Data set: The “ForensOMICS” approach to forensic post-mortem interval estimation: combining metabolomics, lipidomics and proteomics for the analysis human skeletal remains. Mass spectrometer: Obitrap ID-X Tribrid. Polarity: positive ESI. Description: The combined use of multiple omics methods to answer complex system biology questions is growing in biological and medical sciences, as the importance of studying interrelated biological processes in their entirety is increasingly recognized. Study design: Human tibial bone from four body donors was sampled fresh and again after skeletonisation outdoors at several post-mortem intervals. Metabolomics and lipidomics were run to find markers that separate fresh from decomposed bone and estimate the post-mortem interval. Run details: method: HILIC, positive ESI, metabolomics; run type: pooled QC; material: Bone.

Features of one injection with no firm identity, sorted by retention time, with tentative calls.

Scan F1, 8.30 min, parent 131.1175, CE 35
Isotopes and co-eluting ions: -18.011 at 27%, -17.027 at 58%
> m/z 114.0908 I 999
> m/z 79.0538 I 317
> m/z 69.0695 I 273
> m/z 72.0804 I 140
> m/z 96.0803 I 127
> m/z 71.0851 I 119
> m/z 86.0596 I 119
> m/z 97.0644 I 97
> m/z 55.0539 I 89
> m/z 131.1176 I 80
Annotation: Tentatively epsilon-aminocaproamide, NCCCCCC(N)=O (C6H14N2O, [M+H]+).
Annotated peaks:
  55.0539 C4H7+ (loss of C2H8N2O)
  69.0695 C5H9+ (loss of CH6N2O)
  71.0851 C5H11+ (loss of CH4N2O)
  72.0804 C4H10N+ (loss of C2H5NO)
  86.0596 C4H8NO+ (loss of C2H7N)
  96.0803 C6H10N+ (loss of H2O + NH3)
  114.0908 C6H12NO+ (loss of NH3)
  131.1176 precursor
Ranked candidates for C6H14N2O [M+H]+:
  epsilon-aminocaproamide, NCCCCCC(N)=O, p=0.56
  none of these, p=0.44

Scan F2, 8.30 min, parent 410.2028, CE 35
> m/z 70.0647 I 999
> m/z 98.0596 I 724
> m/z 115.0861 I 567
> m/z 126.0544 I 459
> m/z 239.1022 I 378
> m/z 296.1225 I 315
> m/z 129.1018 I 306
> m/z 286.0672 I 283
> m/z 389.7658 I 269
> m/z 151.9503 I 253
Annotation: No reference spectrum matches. No confident formula.

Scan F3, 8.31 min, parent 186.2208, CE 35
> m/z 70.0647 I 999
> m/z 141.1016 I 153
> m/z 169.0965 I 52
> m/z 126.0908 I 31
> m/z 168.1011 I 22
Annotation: The ion is C12H28N+. The spectrum may be mixed.
